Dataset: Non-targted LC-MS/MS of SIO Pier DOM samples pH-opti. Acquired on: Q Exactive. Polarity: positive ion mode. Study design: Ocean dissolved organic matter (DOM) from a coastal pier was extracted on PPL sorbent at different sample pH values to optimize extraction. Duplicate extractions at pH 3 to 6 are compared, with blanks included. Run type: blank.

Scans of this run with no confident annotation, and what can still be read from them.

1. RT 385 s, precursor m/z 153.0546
79.054 | 4 C6H7+ (loss of C2H2O3) / 107.049 | 18 C7H7O+ (loss of CH2O2) / 112.018 | 7 / 125.060 | 100 C7H9O2+ (loss of CO) / 153.054 | 63 C8H9O3+ precursor
Result: The ion is C8H9O3+. A better scan would help confirm this. (p = 0.98)

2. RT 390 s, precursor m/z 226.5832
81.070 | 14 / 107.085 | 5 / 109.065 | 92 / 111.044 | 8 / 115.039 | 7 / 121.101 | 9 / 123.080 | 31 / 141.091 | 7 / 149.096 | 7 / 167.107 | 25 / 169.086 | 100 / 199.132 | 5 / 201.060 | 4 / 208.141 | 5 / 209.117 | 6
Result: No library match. No formula scored well.

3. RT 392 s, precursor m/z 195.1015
89.060 | 12 / 97.991 | 10 / 102.033 | 7 / 109.065 | 11 C7H9O+ (loss of C4H6O2) / 111.038 | 6 / 111.080 | 8 C7H11O+ (loss of C4H4O2) / 116.002 | 7 / 121.101 | 6 C9H13+ (loss of C2H2O3) / 125.049 | 5 / 133.047 | 9 / 142.052 | 5 / 147.044 | 11 C9H7O2+ (loss of C2H8O) / 149.096 | 100 C10H13O+ (loss of CH2O2) / 156.049 | 14 / 177.091 | 6 C11H13O2+ (loss of H2O) / 195.102 | 27 C11H15O3+ precursor
Result: C11H15O3+; most likely C11H14O3 as [M+H]+. No structure assigned. (p = 0.80)

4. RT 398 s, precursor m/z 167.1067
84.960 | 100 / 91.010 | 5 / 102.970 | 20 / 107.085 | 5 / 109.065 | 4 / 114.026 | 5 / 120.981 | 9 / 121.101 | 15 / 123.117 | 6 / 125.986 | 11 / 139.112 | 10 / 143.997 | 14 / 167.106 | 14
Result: Best ion formula, uncertain: C10H15O2+. Some main peaks are unassigned, so the spectrum may be mixed.

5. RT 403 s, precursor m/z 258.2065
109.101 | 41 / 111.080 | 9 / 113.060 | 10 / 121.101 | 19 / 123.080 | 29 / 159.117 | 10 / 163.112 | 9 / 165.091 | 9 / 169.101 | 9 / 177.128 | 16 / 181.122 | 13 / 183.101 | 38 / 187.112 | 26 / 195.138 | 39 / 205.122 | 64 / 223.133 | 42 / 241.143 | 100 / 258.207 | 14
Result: C14H28NO3+; most likely C14H24O3 as [M+NH4]+. No structure assigned. Some main peaks are unassigned, so the spectrum may be mixed.

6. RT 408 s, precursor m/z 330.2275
95.085 | 9 C7H11+ / 97.065 | 8 C6H9O+ / 113.060 | 17 C6H9O2+ / 123.080 | 18 / 125.060 | 10 C7H9O2+ / 139.075 | 8 C8H11O2+ (loss of C9H21NO3) / 191.106 | 9 / 209.117 | 100 / 221.118 | 13 / 235.132 | 11 C14H19O3+ (loss of C3H13NO2) / 253.142 | 19 C14H21O4+ (loss of C3H11NO) / 267.160 | 11 C15H23O4+ (loss of C2H9NO) / 277.179 | 15 C17H25O3+ (loss of 2 H2O + NH3) / 289.105 | 11 / 289.141 | 12 / 295.154 | 17 / 295.191 | 62 C17H27O4+ (loss of H2O + NH3) / 313.165 | 9
Result: Best ion formula, uncertain: C17H32NO5+. (p = 0.85).
Chance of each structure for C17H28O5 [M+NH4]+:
- Arteether, CCOC1OC2OC3(C)CCC4C(C)CCC(C1C)C24OO3 19%
- not listed 81%

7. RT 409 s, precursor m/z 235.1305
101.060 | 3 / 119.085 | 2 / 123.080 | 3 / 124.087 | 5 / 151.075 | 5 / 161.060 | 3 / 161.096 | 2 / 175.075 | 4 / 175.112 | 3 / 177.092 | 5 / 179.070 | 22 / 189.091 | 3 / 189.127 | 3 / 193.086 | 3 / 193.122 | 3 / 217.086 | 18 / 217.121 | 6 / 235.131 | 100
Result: The ion is C12H20NaO3+. Another ion of the same compound would help confirm this.

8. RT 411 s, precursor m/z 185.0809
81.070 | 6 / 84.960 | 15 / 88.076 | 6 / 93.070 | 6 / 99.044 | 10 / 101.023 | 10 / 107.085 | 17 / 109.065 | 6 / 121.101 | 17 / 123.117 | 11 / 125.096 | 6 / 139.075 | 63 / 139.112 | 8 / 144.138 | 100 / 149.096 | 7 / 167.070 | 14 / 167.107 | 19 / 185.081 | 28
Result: The ion is C9H13O4+. Possibly formed in the source.

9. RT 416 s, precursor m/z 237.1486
111.044 | 5 C6H7O2+ (loss of C8H14O) / 121.101 | 5 C9H13+ (loss of C5H8O3) / 123.080 | 9 / 135.080 | 4 C9H11O+ (loss of C5H10O2) / 137.096 | 28 C9H13O+ (loss of C5H8O2) / 145.101 | 14 C11H13+ (loss of C3H8O3) / 159.117 | 9 C12H15+ (loss of C2H6O3) / 163.075 | 4 C10H11O2+ (loss of C4H10O) / 172.977 | 12 / 173.096 | 30 C12H13O+ (loss of C2H8O2) / 177.091 | 92 C11H13O2+ (loss of C3H8O) / 177.128 | 7 C12H17O+ (loss of C2H4O2) / 179.106 | 65 C11H15O2+ (loss of C3H6O) / 181.085 | 5 C10H13O3+ (loss of C4H8) / 191.106 | 30 C12H15O2+ (loss of C2H6O) / 219.102 | 100 / 219.139 | 8 C14H19O2+ (loss of H2O) / 237.148 | 14 C14H21O3+ precursor
Result: C14H21O3+; most likely C14H20O3 as [M+H]+. No structure assigned. (p = 0.83)

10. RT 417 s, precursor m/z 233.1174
133.065 | 27 C9H9O+ (loss of C5H8O2) / 145.101 | 8 C11H13+ (loss of C3H4O3) / 159.117 | 6 C12H15+ (loss of C2H2O3) / 173.096 | 100 C12H13O+ (loss of C2H4O2) / 177.055 | 5 C10H9O3+ (loss of C4H8) / 189.127 | 11 C13H17O+ (loss of CO2) / 191.107 | 11 C12H15O2+ (loss of C2H2O) / 215.107 | 11 C14H15O2+ (loss of H2O) / 233.115 | 24 C14H17O3+ precursor
Result: The ion is C14H17O3+. A better scan would help confirm this. (p = 0.93)

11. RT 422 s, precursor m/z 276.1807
83.086 | 52 C6H11+ (loss of C7H15NO5) / 85.065 | 23 C5H9O+ (loss of C8H17NO4) / 87.080 | 5 C5H11O+ (loss of C8H15NO4) / 99.987 | 6 / 111.080 | 40 C7H11O+ (loss of C6H15NO4) / 113.060 | 47 C6H9O2+ (loss of C7H17NO3) / 129.018 | 5 C5H5O4+ (loss of C8H21NO) / 129.091 | 100 C7H13O2+ (loss of C6H13NO3) / 131.070 | 12 C6H11O3+ (loss of C7H15NO2) / 157.086 | 19 C8H13O3+ (loss of C5H13NO2) / 185.081 | 13 / 235.131 | 7
Result: Best ion formula, uncertain: C13H26NO5+. (p = 0.83)

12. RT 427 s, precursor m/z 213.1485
84.960 | 100 / 93.070 | 29 C7H9+ (loss of C5H12O3) / 97.065 | 32 C6H9O+ (loss of C6H12O2) / 111.080 | 39 C7H11O+ (loss of C5H10O2) / 119.085 | 64 C9H11+ (loss of C3H10O3) / 121.065 | 32 / 121.101 | 24 C9H13+ (loss of C3H8O3) / 125.986 | 25 / 135.117 | 45 C10H15+ (loss of C2H6O3) / 137.096 | 28 C9H13O+ (loss of C3H8O2) / 143.997 | 50 / 149.132 | 36 C11H17+ (loss of CH2O2 + H2O) / 159.117 | 33 C12H15+ (loss of 3 H2O) / 167.070 | 76 / 177.127 | 83 C12H17O+ (loss of 2 H2O) / 195.065 | 28 / 195.138 | 100 C12H19O2+ (loss of H2O) / 213.147 | 41 C12H21O3+ precursor
Result: The ion is C12H21O3+. (p = 0.98)

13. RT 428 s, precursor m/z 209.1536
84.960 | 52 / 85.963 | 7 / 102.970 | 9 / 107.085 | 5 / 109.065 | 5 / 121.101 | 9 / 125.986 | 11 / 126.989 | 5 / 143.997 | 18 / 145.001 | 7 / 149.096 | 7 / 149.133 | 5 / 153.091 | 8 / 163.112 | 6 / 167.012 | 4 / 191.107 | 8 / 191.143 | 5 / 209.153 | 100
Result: The ion is C13H21O2+. Another ion of the same compound would help confirm this.

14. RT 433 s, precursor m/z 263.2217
81.070 | 6 C6H9+ (loss of C8H22O4) / 83.086 | 98 C6H11+ (loss of C8H20O4) / 89.060 | 70 / 97.101 | 36 C7H13+ (loss of C7H18O4) / 99.044 | 5 C5H7O2+ (loss of C9H24O2) / 107.070 | 100 C4H11O3+ (loss of C10H20O) / 109.101 | 6 C8H13+ (loss of C6H18O4) / 161.096 | 9 / 163.075 | 7 / 175.112 | 5 / 179.106 | 42 / 203.106 | 11 / 203.143 | 9 / 217.122 | 8 / 221.117 | 13 / 245.116 | 17 / 245.154 | 7 / 263.221 | 26 C14H31O4+ precursor
Result: C14H31O4+; most likely C14H30O4 as [M+H]+. No structure assigned. (p = 0.87)

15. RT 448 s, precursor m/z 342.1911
83.049 | 54 C5H7O+ / 85.028 | 14 C4H5O2+ / 111.044 | 18 C6H7O2+ / 135.080 | 38 C9H11O+ / 139.039 | 58 C7H7O3+ / 157.049 | 29 C7H9O4+ (loss of C10H19NO2) / 165.091 | 12 C10H13O2+ (loss of C7H15NO4) / 167.034 | 40 C8H7O4+ (loss of C9H21NO2) / 177.018 | 18 C9H5O4+ (loss of C8H23NO2) / 177.091 | 13 C11H13O2+ (loss of C6H15NO4) / 181.086 | 17 C10H13O3+ (loss of C7H15NO3) / 199.133 | 14 C11H19O3+ (loss of C6H9NO3) / 205.086 | 25 / 213.039 | 27 C9H9O6+ (loss of C8H19N) / 223.096 | 34 C12H15O4+ (loss of C5H13NO2) / 251.091 | 100 / 307.154 | 27 C17H23O5+ (loss of H2O + NH3) / 325.164 | 26 C17H25O6+ (loss of NH3)
Result: C17H28NO6+; most likely C17H24O6 as [M+NH4]+. No structure assigned. (p = 0.95)

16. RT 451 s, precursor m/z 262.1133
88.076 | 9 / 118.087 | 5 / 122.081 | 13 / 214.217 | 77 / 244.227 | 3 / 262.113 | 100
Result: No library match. No formula scored well. By mass alone: 122.081 C4H12NO3+.

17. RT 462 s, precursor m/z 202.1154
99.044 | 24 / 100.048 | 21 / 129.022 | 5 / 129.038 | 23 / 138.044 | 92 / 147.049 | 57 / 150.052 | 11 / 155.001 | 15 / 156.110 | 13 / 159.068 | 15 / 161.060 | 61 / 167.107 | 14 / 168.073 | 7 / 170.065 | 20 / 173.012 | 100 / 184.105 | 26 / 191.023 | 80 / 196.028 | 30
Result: The ion is C10H17O4+. What was isolated is the M+1 isotope of that ion.

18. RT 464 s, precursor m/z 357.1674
122.034 | 16 / 123.042 | 3 C5H8NaO2+ / 286.118 | 12 C15H19NaO4+• / 287.125 | 58 C15H20NaO4+ (loss of C4H6O) / 339.157 | 2 C19H24NaO4+ (loss of H2O) / 357.167 | 100 C19H26NaO5+ precursor
Result: Best ion formula, uncertain: C19H26NaO5+. (p = 0.57)

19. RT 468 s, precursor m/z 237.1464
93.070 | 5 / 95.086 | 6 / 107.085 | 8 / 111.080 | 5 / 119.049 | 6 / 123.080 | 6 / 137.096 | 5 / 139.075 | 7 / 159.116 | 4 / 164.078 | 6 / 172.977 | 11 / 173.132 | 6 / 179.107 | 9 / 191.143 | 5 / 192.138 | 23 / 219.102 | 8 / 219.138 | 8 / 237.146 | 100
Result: The ion is C12H22NaO3+. Another ion of the same compound would help confirm this.

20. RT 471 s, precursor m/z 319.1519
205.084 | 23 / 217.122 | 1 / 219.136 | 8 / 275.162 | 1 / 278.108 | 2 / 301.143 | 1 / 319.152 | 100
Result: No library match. Candidate ion formulas, none certain: C16H24NaO5+ (score 0.19, explains 69%).

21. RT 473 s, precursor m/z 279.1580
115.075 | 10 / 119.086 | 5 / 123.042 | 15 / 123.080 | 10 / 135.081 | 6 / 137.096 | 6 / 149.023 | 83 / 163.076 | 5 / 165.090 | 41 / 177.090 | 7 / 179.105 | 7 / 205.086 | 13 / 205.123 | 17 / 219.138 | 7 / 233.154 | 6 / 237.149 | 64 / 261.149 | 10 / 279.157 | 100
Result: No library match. Candidate ion formulas, none certain: C10H24N4O3P+ (score 0.55, explains 86%). Top candidate: [M+H]+ of C10H23N4O3P. By mass alone: 137.096 C9H13O+, 135.081 C9H11O+, 119.086 C9H11+, 115.075 C6H11O2+.

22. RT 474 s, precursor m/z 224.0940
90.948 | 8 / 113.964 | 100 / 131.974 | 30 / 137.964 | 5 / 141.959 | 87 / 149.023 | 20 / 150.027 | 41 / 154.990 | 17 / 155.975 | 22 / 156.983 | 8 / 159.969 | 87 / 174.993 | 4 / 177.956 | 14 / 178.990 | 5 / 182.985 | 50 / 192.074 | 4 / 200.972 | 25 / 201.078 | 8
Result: Likely inorganic or metal-containing ion. (p = 0.80)

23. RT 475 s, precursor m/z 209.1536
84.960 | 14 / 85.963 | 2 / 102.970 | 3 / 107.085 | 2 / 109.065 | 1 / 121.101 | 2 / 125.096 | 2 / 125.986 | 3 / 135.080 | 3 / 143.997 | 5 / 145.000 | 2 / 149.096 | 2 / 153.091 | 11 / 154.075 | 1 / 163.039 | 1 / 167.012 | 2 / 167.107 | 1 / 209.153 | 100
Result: The ion is C13H21O2+. A better scan would help confirm this.

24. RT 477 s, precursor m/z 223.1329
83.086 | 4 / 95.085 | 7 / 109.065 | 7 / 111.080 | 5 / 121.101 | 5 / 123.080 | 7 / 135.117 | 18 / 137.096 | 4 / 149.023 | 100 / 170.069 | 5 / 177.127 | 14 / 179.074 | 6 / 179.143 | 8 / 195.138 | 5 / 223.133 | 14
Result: The ion is C13H19O3+. Some main peaks are unassigned, so the spectrum may be mixed.

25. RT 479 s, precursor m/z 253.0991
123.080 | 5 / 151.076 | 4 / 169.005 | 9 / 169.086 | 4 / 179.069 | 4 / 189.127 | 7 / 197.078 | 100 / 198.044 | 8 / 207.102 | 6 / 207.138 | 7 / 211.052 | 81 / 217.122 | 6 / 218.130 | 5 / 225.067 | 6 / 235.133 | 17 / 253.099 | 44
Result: Likely metal adduct ion. (p = 0.56)
